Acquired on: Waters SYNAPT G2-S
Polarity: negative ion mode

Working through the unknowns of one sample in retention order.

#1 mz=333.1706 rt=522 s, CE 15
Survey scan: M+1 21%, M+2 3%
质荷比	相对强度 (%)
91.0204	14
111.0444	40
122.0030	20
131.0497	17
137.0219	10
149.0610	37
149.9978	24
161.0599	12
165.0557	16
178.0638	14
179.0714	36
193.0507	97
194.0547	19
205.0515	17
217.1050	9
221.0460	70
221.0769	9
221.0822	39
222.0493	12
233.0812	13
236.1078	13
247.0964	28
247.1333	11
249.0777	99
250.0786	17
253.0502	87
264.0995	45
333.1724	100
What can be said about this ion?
Tentative composition C19H25O5-. Estimated probability 0.57.
Assigned peaks: 333.1724 C19H25O5- precursor; 249.0777 C13H13O5- loss of C6H12; 247.1333 C15H19O3- loss of C4H6O2; 247.0964 C14H15O4- loss of C5H10O; 233.0812 C13H13O4-; 221.0822 C12H13O4-; 221.0460 C11H9O5-; 205.0515 C11H9O4-; 193.0507 C10H9O4-; 179.0714 C10H11O3-; 165.0557 C9H9O3-; 161.0599 C10H9O2-; 149.0610 C9H9O2-; 131.0497 C9H7O-; 111.0444 C6H7O2-

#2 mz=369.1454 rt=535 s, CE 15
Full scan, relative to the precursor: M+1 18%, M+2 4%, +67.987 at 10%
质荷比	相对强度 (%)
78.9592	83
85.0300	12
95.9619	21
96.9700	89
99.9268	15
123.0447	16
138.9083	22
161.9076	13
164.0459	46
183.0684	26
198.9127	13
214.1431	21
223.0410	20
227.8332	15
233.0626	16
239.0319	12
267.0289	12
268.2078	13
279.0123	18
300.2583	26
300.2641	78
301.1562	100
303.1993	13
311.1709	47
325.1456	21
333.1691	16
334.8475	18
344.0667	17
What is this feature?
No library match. No confident formula. Neutral losses: HCl to 333.1691.

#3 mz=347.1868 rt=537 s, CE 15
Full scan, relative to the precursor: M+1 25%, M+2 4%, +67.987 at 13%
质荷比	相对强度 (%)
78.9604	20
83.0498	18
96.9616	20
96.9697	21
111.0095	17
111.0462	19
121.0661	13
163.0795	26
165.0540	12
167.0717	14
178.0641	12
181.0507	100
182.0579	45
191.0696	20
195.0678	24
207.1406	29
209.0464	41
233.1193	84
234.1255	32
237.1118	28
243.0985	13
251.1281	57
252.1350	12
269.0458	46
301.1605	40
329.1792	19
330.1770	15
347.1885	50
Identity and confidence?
[M-H]- of C20H28O5; best candidate, uncertain: Isocohumulone, CC(C)=CCC(=O)C1(O)C(O)=C(C(=O)C(C)C)C(=O)C1CC=C(C)C. Estimated probability 0.64.
Chance of each structure for C20H28O5 [M-H]-: 64% Isocohumulone, CC(C)=CCC(=O)C1(O)C(O)=C(C(=O)C(C)C)C(=O)C1CC=C(C)C; 36% something else
Assigned peaks: 347.1885 C20H27O5- precursor; 251.1281 C14H19O4- loss of C6H8O; 237.1118 C13H17O4-; 233.1193 C14H17O3-; 209.0464 C10H9O5-; 207.1406 C13H19O2-; 195.0678 C10H11O4-; 181.0507 C9H9O4-; 167.0717 C9H11O3-; 121.0661 C8H9O-; 111.0462 C6H7O2-; 111.0095 C5H3O3-; 83.0498 C5H7O-

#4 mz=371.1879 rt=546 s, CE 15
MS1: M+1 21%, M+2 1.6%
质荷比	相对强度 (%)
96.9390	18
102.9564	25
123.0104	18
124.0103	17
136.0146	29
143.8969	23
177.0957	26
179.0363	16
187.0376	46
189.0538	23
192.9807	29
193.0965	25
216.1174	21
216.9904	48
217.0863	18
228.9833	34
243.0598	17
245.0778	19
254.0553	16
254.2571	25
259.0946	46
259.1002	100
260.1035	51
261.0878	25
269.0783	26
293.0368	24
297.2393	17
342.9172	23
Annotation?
Tentative composition C19H31O5S-. This ion alone may not settle the call. Some main peaks are unassigned, so the spectrum may be mixed.

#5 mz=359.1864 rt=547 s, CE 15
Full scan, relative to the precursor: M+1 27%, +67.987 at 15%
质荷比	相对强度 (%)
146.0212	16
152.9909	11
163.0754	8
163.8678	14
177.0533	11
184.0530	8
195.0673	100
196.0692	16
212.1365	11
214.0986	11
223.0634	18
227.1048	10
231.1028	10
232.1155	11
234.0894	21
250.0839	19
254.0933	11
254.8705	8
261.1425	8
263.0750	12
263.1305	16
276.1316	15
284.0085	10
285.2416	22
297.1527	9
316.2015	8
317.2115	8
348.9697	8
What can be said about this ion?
Tentative composition C21H27O5-. Estimated probability 0.57.
Assigned peaks: 263.1305 C15H19O4- loss of C6H8O; 231.1028 C14H15O3-; 223.0634 C11H11O5-; 195.0673 C10H11O4-; 163.0754 C10H11O2-

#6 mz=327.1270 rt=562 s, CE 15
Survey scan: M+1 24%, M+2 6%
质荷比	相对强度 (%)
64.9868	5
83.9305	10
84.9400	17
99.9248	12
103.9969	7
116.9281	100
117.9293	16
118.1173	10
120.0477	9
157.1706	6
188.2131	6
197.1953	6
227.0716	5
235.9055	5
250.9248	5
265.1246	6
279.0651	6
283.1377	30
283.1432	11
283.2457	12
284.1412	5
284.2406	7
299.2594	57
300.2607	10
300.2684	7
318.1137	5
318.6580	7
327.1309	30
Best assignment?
Likely iron adduct ion: FeC15H27O4-. This scan alone may not settle the call. Estimated probability 0.75.

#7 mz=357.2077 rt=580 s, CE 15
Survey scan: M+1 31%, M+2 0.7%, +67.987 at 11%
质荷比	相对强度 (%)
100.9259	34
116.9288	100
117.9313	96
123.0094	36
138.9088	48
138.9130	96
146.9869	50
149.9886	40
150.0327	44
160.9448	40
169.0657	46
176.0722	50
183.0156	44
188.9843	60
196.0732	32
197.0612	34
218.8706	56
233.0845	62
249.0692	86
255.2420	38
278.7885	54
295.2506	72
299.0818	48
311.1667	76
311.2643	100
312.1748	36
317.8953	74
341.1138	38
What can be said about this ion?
Tentative composition C22H29O4-. Some main peaks are unassigned, so the spectrum may be mixed.

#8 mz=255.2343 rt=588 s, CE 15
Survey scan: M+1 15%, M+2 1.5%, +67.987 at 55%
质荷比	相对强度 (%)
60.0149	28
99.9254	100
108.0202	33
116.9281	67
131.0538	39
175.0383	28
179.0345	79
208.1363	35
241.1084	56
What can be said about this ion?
Tentative composition C16H31O2-. This scan alone may not settle the call. Some main peaks are unassigned, so the spectrum may be mixed.

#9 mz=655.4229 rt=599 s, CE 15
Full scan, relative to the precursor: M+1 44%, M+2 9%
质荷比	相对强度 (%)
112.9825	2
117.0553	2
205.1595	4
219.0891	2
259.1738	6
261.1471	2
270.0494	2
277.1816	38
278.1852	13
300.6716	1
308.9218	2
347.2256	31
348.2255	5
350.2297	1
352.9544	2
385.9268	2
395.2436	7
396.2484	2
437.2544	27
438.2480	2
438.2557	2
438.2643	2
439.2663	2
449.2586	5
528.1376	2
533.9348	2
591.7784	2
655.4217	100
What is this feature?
[M-H]- of C39H60O8; best candidate, uncertain: CC(C)(C)c1cc(CCC(=O)OCC(CO)(CO)COC(=O)CCc2cc(C(C)(C)C)c(O)c(C(C)(C)C)c2)cc(C(C)(C)C)c1O. Estimated probability 0.60.
Chance of each structure for C39H60O8 [M-H]-: 60% CC(C)(C)c1cc(CCC(=O)OCC(CO)(CO)COC(=O)CCc2cc(C(C)(C)C)c(O)c(C(C)(C)C)c2)cc(C(C)(C)C)c1O; 40% something else
Assigned peaks: 655.4217 C39H59O8- precursor; 449.2586 C25H37O7-; 439.2663 C24H39O7-; 437.2544 C24H37O7-; 395.2436 C22H35O6-; 347.2256 C21H31O4-; 277.1816 C17H25O3-; 219.0891 C9H15O6-; 205.1595 C14H21O-; 117.0553 C5H9O3-

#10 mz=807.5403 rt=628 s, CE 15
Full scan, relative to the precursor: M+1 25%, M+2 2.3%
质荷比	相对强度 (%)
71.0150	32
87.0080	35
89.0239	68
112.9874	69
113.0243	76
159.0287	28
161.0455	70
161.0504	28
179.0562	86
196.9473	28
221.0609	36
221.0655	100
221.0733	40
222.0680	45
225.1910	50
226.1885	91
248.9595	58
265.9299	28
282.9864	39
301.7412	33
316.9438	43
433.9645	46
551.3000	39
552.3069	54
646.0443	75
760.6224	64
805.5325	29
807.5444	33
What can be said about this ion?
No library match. No confident formula.

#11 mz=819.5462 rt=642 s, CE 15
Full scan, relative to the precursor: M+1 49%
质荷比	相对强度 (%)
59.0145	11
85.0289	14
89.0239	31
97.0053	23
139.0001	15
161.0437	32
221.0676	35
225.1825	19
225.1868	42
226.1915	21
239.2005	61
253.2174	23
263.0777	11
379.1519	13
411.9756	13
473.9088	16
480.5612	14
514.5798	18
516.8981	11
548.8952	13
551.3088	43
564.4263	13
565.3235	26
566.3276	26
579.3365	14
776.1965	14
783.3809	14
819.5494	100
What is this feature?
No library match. No confident formula.

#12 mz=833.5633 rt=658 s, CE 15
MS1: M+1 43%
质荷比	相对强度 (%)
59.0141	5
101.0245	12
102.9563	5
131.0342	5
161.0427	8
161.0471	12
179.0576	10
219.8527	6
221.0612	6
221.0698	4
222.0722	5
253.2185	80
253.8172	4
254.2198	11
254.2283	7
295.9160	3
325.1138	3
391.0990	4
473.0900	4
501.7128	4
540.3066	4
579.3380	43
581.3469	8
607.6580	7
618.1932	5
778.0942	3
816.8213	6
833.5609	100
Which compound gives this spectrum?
Tentative composition C44H81O14-. Estimated probability 0.54.
Assigned peaks: 833.5609 C44H81O14- precursor; 579.3380 C28H51O12-; 325.1138 C12H21O10-; 253.2185 C16H29O2-; 221.0612 C15H9O2-; 179.0576 C6H11O6-; 161.0471 C6H9O5-; 131.0342 C5H7O4-; 101.0245 C4H5O3-; 59.0141 C2H3O2-

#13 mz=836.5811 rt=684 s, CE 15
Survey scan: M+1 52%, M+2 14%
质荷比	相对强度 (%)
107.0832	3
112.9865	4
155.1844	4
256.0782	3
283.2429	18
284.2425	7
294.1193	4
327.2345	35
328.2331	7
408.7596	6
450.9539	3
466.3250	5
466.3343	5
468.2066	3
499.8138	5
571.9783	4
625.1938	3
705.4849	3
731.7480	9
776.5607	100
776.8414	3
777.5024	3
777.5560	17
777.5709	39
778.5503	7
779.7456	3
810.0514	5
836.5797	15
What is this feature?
Likely the lipid PE O-40:6 (C45H80NO7P, [M+CH3COO]-). Estimated probability 0.72.
Assigned peaks: 836.5797 C47H83NO9P- precursor; 776.5607 C45H79NO7P- loss of C2H4O2; 327.2345 C22H31O2-; 283.2429 C21H31-

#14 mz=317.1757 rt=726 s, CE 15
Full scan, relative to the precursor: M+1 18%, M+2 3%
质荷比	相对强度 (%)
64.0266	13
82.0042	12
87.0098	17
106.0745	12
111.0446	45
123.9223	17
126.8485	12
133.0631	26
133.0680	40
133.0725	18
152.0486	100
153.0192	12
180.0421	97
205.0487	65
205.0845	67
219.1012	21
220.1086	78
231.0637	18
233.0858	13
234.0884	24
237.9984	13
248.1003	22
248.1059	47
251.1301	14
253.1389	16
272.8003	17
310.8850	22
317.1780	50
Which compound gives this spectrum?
Tentative composition C19H25O4-.

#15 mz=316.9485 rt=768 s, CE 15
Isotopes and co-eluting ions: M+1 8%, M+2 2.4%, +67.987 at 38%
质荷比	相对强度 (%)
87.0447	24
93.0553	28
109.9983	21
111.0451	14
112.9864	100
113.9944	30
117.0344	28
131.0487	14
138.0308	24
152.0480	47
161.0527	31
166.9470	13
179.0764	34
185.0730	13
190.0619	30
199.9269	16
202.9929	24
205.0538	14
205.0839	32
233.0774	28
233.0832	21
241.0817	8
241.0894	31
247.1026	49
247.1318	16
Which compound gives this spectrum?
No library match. No confident formula.
